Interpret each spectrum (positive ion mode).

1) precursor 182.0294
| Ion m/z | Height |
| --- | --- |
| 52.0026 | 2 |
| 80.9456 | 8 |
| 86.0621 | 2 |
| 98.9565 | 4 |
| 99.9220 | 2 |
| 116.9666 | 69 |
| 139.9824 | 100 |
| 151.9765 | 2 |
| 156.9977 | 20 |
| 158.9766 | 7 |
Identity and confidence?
Likely inorganic or metal-containing ion. Confidence 0.80. RT 2.7 min.

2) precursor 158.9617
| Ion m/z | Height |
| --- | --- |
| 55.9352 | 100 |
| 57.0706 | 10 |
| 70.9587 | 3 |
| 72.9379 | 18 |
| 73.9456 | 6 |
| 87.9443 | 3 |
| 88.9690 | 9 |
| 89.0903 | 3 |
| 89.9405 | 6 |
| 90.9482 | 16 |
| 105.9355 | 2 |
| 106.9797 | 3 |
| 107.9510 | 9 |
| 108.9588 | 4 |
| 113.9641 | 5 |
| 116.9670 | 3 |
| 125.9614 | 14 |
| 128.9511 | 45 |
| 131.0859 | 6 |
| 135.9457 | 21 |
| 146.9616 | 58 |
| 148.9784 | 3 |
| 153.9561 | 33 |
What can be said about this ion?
Likely inorganic or metal-containing ion. Confidence 0.80. RT 2.7 min.

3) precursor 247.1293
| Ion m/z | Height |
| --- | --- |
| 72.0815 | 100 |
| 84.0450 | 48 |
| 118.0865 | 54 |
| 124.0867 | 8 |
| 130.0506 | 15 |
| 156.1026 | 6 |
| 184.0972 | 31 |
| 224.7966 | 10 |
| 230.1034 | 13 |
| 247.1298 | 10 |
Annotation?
Likely gamma-glutamylvaline, CC(C)C(NC(=O)CCC(N)C(=O)O)C(=O)O (C10H18N2O5, [M+H]+). Class: Carboxylic acids and derivatives. Confidence 0.71. RT 2.6 min.
Peak assignments: 72.0815 = C4H10N+ valine immonium; 84.0450 = C4H6NO+; 118.0865 = C5H12NO2+; 130.0506 = C5H8NO3+; 156.1026 = C8H14NO2+ (C2H5NO3 lost); 184.0972 = C9H14NO3+ (CH5NO2 lost); 230.1034 = C10H16NO5+ (NH3 lost); 247.1298 = C10H19N2O5+ precursor
Chance of each structure for C10H18N2O5 [M+H]+: gamma-glutamylvaline, CC(C)C(NC(=O)CCC(N)C(=O)O)C(=O)O 0.71; 2-amino-5-[[(1S)-1-carboxybutyl]amino]-5-oxopentanoic acid, CCCC(NC(=O)CCC(N)C(=O)O)C(=O)O 0.04; other 0.25

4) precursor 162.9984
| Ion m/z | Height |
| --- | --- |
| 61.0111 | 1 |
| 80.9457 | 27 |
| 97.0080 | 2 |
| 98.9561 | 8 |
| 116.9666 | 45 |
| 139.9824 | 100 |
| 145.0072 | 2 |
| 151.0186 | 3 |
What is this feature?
Likely inorganic or metal-containing ion. Confidence 0.80. RT 2.5 min.

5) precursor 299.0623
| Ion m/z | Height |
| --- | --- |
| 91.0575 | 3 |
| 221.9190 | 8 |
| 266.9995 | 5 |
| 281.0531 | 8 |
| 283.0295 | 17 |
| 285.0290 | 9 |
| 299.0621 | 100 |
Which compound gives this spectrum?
Likely metal adduct ion. Confidence 0.52. RT 2.7 min.

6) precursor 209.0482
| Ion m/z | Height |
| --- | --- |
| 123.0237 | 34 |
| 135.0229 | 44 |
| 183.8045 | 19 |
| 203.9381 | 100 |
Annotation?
Likely inorganic or metal-containing ion. This scan alone may not settle the call. Confidence 0.78. RT 2.5 min.

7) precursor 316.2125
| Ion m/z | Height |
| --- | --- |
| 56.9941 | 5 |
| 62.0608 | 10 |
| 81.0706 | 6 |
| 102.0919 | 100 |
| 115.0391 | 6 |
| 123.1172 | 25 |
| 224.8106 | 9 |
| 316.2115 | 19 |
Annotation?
C16H30NO5+; most likely C16H29NO5 as [M+H]+. No structure assigned. Class: Fatty Acyls. Confidence 0.89. RT 2.6 min.
Peak assignments: 62.0608 = C2H8NO+; 81.0706 = C6H9+; 102.0919 = C5H12NO+; 115.0391 = C5H7O3+; 123.1172 = C9H15+; 316.2115 = C16H30NO5+ precursor
Chance of each structure for C16H29NO5 [M+H]+: COC(=O)CCC(=O)OCCN1C(C)(C)CC(O)CC1(C)C 0.11; CC1(C)CC(OC(=O)CCCC(=O)O)CC(C)(C)N1CCO (in silico) 0.03; COC(=O)CCC(=O)OC1CC(C)(C)N(CCO)C(C)(C)C1 (in silico) 0.03; other 0.83

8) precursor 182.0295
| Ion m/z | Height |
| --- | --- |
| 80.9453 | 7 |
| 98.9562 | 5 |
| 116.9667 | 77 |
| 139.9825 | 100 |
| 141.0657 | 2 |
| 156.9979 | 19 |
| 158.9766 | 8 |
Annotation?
Likely inorganic or metal-containing ion. Confidence 0.80. RT 2.6 min.

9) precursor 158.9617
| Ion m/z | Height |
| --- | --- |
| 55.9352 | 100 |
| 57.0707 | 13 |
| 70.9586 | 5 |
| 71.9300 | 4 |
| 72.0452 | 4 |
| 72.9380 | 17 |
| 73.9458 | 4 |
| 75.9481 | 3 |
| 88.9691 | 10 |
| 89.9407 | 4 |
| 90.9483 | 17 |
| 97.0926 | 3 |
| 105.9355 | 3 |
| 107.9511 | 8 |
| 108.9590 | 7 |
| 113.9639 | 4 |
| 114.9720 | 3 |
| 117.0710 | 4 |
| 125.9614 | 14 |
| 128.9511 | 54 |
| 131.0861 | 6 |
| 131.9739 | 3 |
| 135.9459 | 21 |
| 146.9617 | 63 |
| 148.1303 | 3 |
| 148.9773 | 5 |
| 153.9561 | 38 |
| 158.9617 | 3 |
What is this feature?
Likely inorganic or metal-containing ion. Confidence 0.80. RT 2.6 min.

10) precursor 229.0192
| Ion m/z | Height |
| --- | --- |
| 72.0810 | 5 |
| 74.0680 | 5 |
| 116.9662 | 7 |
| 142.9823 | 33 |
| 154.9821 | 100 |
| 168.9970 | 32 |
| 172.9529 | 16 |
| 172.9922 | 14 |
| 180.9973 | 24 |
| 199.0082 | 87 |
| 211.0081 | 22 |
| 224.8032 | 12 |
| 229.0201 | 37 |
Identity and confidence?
Neutral losses: H2O to 211.0081, CH2O to 199.0082, C2H4O2 to 168.9970. No formula scored well. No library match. RT 2.7 min.

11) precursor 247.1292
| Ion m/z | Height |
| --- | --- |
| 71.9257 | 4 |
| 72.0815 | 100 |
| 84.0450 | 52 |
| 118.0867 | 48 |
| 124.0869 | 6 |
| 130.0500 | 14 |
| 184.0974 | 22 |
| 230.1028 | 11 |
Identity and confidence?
Likely gamma-glutamylvaline, CC(C)C(NC(=O)CCC(N)C(=O)O)C(=O)O (C10H18N2O5, [M+H]+). Class: Carboxylic acids and derivatives. Confidence 0.71. RT 2.5 min.
Peak assignments: 72.0815 = C4H10N+ valine immonium; 84.0450 = C4H6NO+; 118.0867 = C5H12NO2+; 130.0500 = C5H8NO3+; 184.0974 = C9H14NO3+ (CH5NO2 lost); 230.1028 = C10H16NO5+ (NH3 lost)
Chance of each structure for C10H18N2O5 [M+H]+: gamma-glutamylvaline, CC(C)C(NC(=O)CCC(N)C(=O)O)C(=O)O 0.71; 2-amino-5-[[(1S)-1-carboxybutyl]amino]-5-oxopentanoic acid, CCCC(NC(=O)CCC(N)C(=O)O)C(=O)O 0.04; other 0.25

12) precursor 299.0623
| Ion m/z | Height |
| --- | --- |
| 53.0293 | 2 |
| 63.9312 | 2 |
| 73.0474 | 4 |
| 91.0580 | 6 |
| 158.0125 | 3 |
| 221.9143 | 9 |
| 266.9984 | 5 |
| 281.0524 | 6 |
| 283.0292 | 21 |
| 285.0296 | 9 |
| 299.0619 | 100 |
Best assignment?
Likely metal adduct ion. Confidence 0.52. RT 2.6 min.

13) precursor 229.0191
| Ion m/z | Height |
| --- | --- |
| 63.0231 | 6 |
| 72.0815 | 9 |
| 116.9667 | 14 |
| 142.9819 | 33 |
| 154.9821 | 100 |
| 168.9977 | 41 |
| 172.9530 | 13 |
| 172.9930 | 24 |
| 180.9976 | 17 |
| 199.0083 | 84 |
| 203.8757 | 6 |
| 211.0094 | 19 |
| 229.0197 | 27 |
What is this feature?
Neutral losses: H2O to 211.0094, CH2O to 199.0083, C2H4O2 to 168.9977. No formula scored well. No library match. RT 2.6 min.

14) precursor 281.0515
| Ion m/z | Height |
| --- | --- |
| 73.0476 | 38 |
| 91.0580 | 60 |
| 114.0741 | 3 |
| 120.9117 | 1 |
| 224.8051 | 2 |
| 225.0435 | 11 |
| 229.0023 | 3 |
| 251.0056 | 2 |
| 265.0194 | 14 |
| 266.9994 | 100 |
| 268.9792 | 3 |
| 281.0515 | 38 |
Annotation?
Likely siloxane background ion. Confidence 0.95. RT 2.5 min.

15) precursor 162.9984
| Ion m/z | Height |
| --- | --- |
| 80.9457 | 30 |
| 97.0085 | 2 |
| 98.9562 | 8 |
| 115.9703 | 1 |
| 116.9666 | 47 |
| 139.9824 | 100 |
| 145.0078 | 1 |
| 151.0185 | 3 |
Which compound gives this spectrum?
Likely inorganic or metal-containing ion. Confidence 0.80. RT 2.6 min.

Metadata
Species: Synechococcus elongatus
Instrument: Q Exactive HF
Genotype: wild type
Extract: 20% methanol
Treatment: CutA protein flow injection
Study: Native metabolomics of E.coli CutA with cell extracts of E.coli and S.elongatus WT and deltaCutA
